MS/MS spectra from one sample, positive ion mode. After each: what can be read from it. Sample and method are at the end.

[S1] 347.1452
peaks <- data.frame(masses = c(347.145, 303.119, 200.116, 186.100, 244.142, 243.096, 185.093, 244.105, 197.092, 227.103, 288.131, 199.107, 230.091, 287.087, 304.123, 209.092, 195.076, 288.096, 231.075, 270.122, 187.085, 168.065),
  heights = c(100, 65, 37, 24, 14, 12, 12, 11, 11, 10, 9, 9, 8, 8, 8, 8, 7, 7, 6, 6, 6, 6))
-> [M+H]+ of C14H22N2O8, probably Porphyra-334, COC1=C(NC(C(=O)O)C(C)O)CC(O)(CO)CC1=NCC(=O)O. Elutes at 17 s.

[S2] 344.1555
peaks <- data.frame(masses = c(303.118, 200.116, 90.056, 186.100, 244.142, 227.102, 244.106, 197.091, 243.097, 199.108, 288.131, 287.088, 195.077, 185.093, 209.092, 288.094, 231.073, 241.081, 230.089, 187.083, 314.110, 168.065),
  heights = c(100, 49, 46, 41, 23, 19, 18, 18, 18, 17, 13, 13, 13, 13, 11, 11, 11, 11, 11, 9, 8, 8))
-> Mass differences fit C4H8 to 288.094. Low-mass fragments fit 90.056 C3H8NO2+. Elutes at 18 s.

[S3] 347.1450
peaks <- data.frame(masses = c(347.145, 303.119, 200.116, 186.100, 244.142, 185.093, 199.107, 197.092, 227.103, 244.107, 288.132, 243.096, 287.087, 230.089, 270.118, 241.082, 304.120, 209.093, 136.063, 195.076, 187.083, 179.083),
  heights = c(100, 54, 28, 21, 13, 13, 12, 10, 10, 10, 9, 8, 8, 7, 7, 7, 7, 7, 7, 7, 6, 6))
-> Mass differences fit C6H10O5 to 185.093. Low-mass fragments fit 136.063 C5H6N5+. Elutes at 18 s.

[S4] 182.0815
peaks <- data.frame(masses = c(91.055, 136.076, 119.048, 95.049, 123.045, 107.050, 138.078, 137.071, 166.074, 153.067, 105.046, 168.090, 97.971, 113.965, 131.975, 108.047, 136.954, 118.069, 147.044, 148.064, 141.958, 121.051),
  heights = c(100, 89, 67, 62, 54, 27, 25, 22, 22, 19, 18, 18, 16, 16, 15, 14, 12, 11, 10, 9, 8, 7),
  ann = c("C7H7+ benzyl/tropylium", "C8H10NO+ tyrosine immonium", NA, "C6H7O+ loss of C3H5NO2", "C7H7O2+ loss of C2H5NO", "C7H7O+ hydroxybenzyl", NA, NA, NA, NA, NA, NA, NA, NA, NA, NA, NA, NA, NA, NA, NA, NA))
-> [M+H]+ of C9H11NO3, probably Tyrosine, NC(Cc1ccc(O)cc1)C(=O)O. A better scan would help confirm this. Elutes at 23 s.
Chance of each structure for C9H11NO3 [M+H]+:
Tyrosine, NC(Cc1ccc(O)cc1)C(=O)O 85%
something else 15%

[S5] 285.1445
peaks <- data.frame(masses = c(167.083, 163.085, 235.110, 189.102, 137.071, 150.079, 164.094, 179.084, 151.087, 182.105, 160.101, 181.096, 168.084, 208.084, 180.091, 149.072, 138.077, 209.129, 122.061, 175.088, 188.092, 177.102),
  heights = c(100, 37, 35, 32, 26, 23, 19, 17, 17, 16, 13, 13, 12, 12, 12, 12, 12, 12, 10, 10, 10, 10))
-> Low-mass fragments fit 167.083 C8H11N2O2+, 164.094 C7H10N5+, 122.061 C7H8NO+. Candidate ion formulas, none certain: C13H21N2O5+ 0.13. Elutes at 113 s.

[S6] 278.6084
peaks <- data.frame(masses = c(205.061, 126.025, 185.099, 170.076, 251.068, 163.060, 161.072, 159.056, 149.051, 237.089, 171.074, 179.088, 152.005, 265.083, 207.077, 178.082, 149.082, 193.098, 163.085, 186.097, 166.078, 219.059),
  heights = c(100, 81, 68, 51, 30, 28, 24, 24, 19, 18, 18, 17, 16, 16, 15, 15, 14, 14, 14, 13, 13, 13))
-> No annotation. Elutes at 146 s.

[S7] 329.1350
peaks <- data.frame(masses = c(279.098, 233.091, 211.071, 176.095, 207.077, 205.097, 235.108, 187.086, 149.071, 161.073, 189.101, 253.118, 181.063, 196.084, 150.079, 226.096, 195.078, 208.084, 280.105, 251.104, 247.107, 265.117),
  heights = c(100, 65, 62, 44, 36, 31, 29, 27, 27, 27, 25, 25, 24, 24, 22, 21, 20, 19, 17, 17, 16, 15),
  ann = c(NA, NA, NA, "C10H12N2O+•", "C10H11N2O3+", "C11H13N2O2+", NA, NA, "C8H9N2O+", NA, NA, NA, "C8H9N2O3+", "C6H14NO6+", NA, "C10H14N2O4+•", "C9H11N2O3+", NA, NA, "C12H15N2O4+ loss of C2H6O3", NA, NA))
-> C14H21N2O7+; most likely C14H20N2O7 as [M+H]+. No structure assigned. Elutes at 159 s.
Chance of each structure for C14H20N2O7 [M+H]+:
CC=C(NC1=C(OC)C(=NCC(=O)O)CC(O)(CO)C1)C(=O)O 21%
COC1=C(NC(C(=O)O)C(C)O)C=C(CO)CC1=NCC(=O)O (in silico) 7%
something else 72%

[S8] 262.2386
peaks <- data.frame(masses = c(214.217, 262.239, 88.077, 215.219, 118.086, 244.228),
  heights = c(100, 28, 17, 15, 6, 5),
  ann = c("C13H28NO+ loss of CH4O2", "C14H32NO3+ (precursor)", "C4H10NO+", NA, "C5H12NO2+", "C14H30NO2+ loss of H2O"))
-> C14H32NO3+; most likely C14H31NO3 as [M+H]+. No structure assigned. Elutes at 282 s.
Chance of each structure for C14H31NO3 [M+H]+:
N,N-bis(2-hydroxyethyl)decan-1-amine oxide, CCCCCCCCCC[N+]([O-])(CCO)CCO 35%
something else 65%

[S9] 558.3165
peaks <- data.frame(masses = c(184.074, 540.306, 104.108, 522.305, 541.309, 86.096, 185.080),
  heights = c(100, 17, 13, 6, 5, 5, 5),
  ann = c("C5H15NO4P+", NA, "C5H14NO+", NA, NA, "C5H12N+", NA))
-> Likely the lipid PC 20:4 (C28H48NO8P, [M+H]+). A better scan would help confirm this. Elutes at 310 s.

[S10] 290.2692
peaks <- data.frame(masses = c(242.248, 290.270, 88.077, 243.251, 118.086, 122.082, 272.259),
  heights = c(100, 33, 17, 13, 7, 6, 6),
  ann = c("C15H32NO+ loss of CH4O2", "C16H36NO3+ (precursor)", "C4H10NO+", NA, "C5H12NO2+", "C4H12NO3+", "C16H34NO2+ loss of H2O"))
-> C16H36NO3+; most likely C16H35NO3 as [M+H]+. No structure assigned. Likely class: Organonitrogen compounds. Elutes at 325 s.
Chance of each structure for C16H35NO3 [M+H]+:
N,N-bis(2-hydroxyethyl)dodecan-1-amine oxide, CCCCCCCCCCCC[N+]([O-])(CCO)CCO 46%
something else 54%

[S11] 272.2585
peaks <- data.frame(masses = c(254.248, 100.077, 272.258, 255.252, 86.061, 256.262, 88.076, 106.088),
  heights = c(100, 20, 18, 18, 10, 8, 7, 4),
  ann = c("C16H32NO+ loss of H2O", "C5H10NO+", "C16H34NO2+ (precursor)", NA, "C4H8NO+", NA, "C4H10NO+", "C4H12NO2+"))
-> C16H34NO2+; most likely C16H33NO2 as [M+H]+. No structure assigned. Elutes at 328 s.
Chance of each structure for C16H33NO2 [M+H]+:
CCCCCCCCCCCCN1CCOC(O)C1 (in silico) 11%
something else 89%

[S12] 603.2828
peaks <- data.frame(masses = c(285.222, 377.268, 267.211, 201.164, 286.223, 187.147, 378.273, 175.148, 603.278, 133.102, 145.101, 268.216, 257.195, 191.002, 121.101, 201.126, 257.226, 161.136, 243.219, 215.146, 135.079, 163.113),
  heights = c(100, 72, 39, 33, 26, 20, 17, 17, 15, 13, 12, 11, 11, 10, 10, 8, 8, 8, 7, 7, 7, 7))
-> Low-mass fragments fit 163.113 C11H15O+, 133.102 C10H13+. Elutes at 372 s.

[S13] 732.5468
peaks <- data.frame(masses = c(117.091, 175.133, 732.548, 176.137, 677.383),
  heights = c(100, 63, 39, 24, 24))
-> Ion formula probably C36H78NO13+. Elutes at 383 s.

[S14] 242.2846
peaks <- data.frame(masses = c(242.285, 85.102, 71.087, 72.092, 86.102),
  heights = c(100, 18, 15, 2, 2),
  ann = c("C16H36N+ (precursor)", "C6H13+", NA, NA, NA))
-> Ion formula probably C16H36N+. A better scan would help confirm this. Elutes at 403 s.

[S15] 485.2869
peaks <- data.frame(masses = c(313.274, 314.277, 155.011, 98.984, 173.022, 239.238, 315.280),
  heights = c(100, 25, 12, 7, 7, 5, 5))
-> Ion formula probably C22H46O9P+. This ion alone may not settle the call. Elutes at 410 s.

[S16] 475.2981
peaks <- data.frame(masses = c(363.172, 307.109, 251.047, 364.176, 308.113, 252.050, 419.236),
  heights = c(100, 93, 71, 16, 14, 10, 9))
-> Composition C28H44O4P+; not identified further. A better scan would help confirm this. Elutes at 491 s.

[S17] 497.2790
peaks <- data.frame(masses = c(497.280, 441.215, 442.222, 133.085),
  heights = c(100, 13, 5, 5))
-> Composition C28H43NaO4P+; not identified further. This ion alone may not settle the call. Elutes at 493 s.

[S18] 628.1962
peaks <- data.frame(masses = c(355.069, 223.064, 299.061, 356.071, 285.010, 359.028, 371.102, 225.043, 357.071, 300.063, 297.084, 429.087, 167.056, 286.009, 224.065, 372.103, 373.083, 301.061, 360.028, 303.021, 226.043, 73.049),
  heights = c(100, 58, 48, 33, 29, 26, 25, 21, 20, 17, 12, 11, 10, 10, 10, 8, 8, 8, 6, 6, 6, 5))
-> Likely siloxane background ion. Elutes at 547 s.

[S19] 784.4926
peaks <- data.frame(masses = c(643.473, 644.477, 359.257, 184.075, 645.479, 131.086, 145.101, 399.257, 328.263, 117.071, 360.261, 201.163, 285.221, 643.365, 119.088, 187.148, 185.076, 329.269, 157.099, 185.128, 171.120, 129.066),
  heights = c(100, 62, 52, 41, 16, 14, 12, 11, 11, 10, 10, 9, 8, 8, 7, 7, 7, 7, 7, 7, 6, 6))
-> Composition C45H71NO8P+; not identified further. Elutes at 550 s.

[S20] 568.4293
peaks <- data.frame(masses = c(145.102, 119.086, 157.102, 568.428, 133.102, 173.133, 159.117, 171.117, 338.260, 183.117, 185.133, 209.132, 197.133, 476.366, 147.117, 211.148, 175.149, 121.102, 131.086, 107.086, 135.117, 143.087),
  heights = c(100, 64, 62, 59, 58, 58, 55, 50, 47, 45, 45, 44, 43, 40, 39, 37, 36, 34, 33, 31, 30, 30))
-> Low-mass fragments fit 159.117 C12H15+, 157.102 C12H13+, 147.117 C11H15+, 145.102 C11H13+, 143.087 C11H11+, 135.117 C10H15+, 133.102 C10H13+, 121.102 C9H13+, 119.086 C9H11+, 107.086 C8H11+. Elutes at 553 s.

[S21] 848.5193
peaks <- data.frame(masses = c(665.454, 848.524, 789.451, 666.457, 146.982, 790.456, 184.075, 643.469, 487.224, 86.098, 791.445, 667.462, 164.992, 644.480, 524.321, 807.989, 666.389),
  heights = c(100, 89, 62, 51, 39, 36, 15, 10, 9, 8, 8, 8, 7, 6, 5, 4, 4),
  ann = c(NA, "C48H76NNaO8P+ (precursor)", "C45H67NaO8P+ loss of C3H9N", NA, "C2H5NaO4P+", "C45H68NaO8P+•", NA, NA, "C25H37NaO6P+", NA, NA, NA, NA, "C37H68NNaO4P+", NA, NA, NA))
-> Likely the lipid PC 40:10 (C48H76NO8P, [M+Na]+). Elutes at 555 s.

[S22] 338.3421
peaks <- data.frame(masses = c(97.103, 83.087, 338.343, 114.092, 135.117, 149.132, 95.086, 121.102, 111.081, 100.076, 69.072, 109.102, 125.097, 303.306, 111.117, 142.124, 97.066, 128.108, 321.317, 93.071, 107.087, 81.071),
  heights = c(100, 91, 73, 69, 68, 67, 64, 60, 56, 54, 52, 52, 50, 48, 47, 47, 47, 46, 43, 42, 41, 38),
  ann = c("C7H13+", NA, "C22H44NO+ (precursor)", "C6H12NO+", "C10H15+", "C11H17+", "C7H11+", "C9H13+", "C7H11O+", "C5H10NO+", NA, "C8H13+", "C8H13O+", "C22H39+ loss of H2O + NH3", "C8H15+", "C8H16NO+", "C6H9O+", "C7H14NO+", "C22H41O+ loss of NH3", "C7H9+", "C8H11+", "C6H9+"))
-> C22H44NO+; most likely C22H43NO as [M+H]+. No structure assigned. Elutes at 559 s.

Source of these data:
Source given for the study: food metagenome
Mass spectrometer: maXis
Preparation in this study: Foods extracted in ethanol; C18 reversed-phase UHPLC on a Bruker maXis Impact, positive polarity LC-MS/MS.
Sample: extract: ethanol; material: food; dose: 10x dilution; method: C18 RP-UHPLC, positive mode, maXis Impact
Data set: FOOD Project - Plate 1
Repository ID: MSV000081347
